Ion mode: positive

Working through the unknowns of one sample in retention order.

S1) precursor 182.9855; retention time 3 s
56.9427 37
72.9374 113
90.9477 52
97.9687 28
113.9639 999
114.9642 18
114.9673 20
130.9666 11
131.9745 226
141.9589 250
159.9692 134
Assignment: Likely inorganic or metal-containing ion. Confidence 0.80.

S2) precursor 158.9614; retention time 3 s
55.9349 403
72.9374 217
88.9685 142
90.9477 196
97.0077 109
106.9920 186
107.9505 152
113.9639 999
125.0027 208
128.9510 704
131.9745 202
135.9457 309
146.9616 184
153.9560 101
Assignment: Likely inorganic or metal-containing ion. Confidence 0.80.

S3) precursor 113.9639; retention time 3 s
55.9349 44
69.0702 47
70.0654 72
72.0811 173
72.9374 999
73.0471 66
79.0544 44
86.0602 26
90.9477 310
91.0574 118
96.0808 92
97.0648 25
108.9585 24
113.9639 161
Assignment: Likely iron adduct ion: FeC2H4NO+. Confidence 0.97.

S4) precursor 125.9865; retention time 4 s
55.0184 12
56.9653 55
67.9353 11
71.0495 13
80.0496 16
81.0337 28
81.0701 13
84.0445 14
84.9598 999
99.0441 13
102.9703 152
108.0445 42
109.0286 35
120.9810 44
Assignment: Likely calcium adduct ion: CaC3H4NO2+. Confidence 0.65.

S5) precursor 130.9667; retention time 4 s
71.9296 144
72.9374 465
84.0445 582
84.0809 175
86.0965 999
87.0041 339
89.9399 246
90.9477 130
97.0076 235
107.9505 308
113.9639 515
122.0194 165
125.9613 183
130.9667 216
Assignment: Likely iron adduct ion: FeC2H5NO2+. Confidence 0.97.

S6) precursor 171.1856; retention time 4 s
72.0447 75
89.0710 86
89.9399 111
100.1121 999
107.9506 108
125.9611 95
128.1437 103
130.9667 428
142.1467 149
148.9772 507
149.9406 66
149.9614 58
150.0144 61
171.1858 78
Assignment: Ion C10H23N2+, likely [M+H]+ of C10H22N2; structure open. This scan alone may not settle the call. Confidence 0.83.
Fragment ions: 100.1121 C6H14N+ (loss of C4H9N); 128.1437 C8H18N+ (loss of C2H5N); 171.1858 C10H23N2+ precursor
Chance of each structure for C10H22N2 [M+H]+: N,N,N',N'-tetraethylethene-1,2-diamine, CCN(C=CN(CC)CC)CC (0.16); none of these (0.84)

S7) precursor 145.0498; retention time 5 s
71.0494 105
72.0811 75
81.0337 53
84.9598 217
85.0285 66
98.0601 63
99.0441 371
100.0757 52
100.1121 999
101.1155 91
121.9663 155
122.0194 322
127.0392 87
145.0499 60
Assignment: The ion is C6H9O4+. Some main peaks are unassigned, so the spectrum may be mixed.

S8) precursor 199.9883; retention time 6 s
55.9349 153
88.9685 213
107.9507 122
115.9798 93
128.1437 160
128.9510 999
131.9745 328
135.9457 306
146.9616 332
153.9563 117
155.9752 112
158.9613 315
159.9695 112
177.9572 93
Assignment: Likely inorganic or metal-containing ion. Confidence 0.80.

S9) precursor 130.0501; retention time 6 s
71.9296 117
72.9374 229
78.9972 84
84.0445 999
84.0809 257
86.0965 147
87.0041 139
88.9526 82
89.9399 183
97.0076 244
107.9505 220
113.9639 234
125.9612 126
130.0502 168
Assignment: Ion C5H8NO3+, likely [M+H]+ of C5H7NO3; structure open. Some main peaks are unassigned, so the spectrum may be mixed.

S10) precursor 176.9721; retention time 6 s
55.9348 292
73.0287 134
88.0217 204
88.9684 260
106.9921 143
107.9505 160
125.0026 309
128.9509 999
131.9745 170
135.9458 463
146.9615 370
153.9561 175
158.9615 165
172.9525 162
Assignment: Likely inorganic or metal-containing ion. Confidence 0.80.

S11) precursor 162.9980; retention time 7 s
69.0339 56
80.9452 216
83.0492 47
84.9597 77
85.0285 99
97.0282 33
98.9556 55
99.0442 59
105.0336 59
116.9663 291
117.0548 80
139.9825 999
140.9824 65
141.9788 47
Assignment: Likely inorganic or metal-containing ion. Confidence 0.80.

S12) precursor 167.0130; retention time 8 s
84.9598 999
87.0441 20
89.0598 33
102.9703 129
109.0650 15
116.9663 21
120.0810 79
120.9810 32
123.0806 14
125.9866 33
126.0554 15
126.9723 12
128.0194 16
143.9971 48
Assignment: Likely inorganic or metal-containing ion. Confidence 0.80.

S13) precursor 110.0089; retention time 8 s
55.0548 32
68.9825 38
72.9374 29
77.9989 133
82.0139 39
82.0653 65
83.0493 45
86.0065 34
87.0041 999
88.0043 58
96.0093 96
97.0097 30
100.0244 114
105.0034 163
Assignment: Likely magnesium adduct ion: MgC3H4NO2+. Confidence 0.94.

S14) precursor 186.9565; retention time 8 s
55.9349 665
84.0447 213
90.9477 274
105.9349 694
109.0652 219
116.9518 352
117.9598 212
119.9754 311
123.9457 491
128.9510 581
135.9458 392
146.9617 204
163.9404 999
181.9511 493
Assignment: Likely inorganic or metal-containing ion. Confidence 0.80.

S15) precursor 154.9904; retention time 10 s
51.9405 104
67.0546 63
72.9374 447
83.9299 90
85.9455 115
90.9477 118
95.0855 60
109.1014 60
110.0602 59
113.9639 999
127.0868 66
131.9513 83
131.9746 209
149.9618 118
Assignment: Likely inorganic or metal-containing ion. Confidence 0.80.

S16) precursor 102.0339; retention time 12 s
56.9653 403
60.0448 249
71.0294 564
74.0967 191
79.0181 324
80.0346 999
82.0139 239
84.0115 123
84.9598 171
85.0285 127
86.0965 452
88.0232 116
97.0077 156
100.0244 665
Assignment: No confident match or formula.

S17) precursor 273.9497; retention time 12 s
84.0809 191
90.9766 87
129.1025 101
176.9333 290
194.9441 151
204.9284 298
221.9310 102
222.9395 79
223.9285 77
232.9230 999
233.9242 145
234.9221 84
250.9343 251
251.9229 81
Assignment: Likely inorganic or metal-containing ion. Confidence 0.80.

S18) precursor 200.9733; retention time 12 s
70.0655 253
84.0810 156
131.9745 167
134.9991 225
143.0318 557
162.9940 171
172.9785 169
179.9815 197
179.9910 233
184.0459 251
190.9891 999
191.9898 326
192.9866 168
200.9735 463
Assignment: Likely calcium adduct ion: CaC8H3NO3+. This scan alone may not settle the call. Confidence 0.91.

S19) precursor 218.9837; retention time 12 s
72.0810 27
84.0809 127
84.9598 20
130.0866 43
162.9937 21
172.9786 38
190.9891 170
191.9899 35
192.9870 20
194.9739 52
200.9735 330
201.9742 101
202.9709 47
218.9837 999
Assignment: Ion formula probably C7H4N2NaO3S+. This spectrum alone may not be enough to confirm it. Confidence 0.69.
Fragment ions: 162.9937 C5H4N2NaOS+ (loss of C2O2); 190.9891 C6H4N2NaO2S+ (loss of CO); 218.9837 C7H4N2NaO3S+ precursor

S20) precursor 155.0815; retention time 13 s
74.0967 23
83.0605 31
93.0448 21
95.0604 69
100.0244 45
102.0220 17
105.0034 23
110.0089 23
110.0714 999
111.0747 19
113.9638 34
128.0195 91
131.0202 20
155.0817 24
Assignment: Ion C7H11N2O2+, likely [M+H]+ of C7H10N2O2; structure open.

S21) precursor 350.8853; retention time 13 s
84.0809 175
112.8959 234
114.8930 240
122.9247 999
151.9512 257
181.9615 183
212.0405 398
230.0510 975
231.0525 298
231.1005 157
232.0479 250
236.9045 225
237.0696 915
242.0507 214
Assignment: Likely inorganic or metal-containing ion. This scan alone may not settle the call. Confidence 0.78.

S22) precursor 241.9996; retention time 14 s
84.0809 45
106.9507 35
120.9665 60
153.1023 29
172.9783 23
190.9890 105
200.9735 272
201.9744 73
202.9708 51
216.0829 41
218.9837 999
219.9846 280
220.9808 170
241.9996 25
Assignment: Likely inorganic or metal-containing ion. Confidence 0.80.

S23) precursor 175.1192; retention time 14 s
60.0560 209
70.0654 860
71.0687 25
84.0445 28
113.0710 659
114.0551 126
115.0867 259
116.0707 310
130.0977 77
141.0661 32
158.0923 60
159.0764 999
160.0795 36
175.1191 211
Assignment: [M+H]+ of C6H14N4O2, probably Arginine, NC(N)=NCCCC(N)C(=O)O. Class: Carboxylic acids and derivatives. Confidence 0.88.
Fragment ions: 70.0654 C4H8N+ (loss of C2H7N3O2); 113.0710 C5H9N2O+ (loss of CH6N2O); 114.0551 C5H8NO2+ (loss of CH7N3); 115.0867 C5H11N2O+ (loss of CH4N2O); 116.0707 C5H10NO2+ (loss of CH5N3); 130.0977 C5H12N3O+ (loss of CH3NO); 158.0923 C6H12N3O2+ (loss of NH3); 175.1191 C6H15N4O2+ precursor
Chance of each structure for C6H14N4O2 [M+H]+: Arginine, NC(N)=NCCCC(N)C(=O)O (0.88); none of these (0.12)

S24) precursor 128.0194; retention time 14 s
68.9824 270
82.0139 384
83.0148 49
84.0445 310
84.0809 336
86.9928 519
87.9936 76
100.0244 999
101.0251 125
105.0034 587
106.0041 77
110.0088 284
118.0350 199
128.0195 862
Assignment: Likely magnesium adduct ion: MgC3H6NO3+. Confidence 0.73.

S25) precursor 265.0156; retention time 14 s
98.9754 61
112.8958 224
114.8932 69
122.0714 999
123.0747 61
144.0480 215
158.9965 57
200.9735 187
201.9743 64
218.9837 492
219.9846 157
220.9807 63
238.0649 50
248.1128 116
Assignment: Likely calcium adduct ion: CaC12H10O3Na+. This scan alone may not settle the call. Confidence 0.72.

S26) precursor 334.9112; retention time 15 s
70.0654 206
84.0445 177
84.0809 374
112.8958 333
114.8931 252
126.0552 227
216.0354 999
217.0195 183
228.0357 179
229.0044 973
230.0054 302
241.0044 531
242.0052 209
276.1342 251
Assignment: Likely inorganic or metal-containing ion. This scan alone may not settle the call. Confidence 0.76.

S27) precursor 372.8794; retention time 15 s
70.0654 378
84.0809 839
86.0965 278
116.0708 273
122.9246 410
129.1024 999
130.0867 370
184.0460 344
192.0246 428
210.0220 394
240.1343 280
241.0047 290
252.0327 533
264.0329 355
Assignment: Small ions: 130.0867 C6H12NO2+, 129.1024 C6H13N2O+, 116.0708 C5H10NO2+, 86.0965 C5H12N+, 84.0809 C5H10N+, 70.0654 C4H8N+. Commonly read as 86.0965 (leucine or isoleucine immonium), 84.0809 (lysine or pipecolate immonium), 70.0654 (proline immonium), though other structures fit.

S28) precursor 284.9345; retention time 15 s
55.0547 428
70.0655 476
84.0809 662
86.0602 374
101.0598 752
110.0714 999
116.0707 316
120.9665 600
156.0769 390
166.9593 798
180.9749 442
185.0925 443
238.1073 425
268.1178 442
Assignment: Small ions: 84.0809 C5H10N+, 70.0655 C4H8N+, 55.0547 C4H7+. Commonly read as 84.0809 (lysine or pipecolate immonium), 70.0655 (proline immonium), though other structures fit.

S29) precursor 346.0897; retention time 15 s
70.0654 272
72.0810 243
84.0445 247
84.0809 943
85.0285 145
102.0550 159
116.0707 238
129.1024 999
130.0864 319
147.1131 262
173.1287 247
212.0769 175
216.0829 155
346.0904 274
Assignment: Small ions: 147.1131 C6H15N2O2+, 130.0864 C6H12NO2+, 129.1024 C6H13N2O+, 116.0707 C5H10NO2+, 102.0550 C4H8NO2+, 85.0285 C4H5O2+, 84.0809 C5H10N+, 84.0445 C4H6NO+, 72.0810 C4H10N+, 70.0654 C4H8N+. Commonly read as 84.0809 (lysine or pipecolate immonium), 84.0445 (glutamate or glutamine fragment), 70.0654 (proline immonium), though other structures fit.
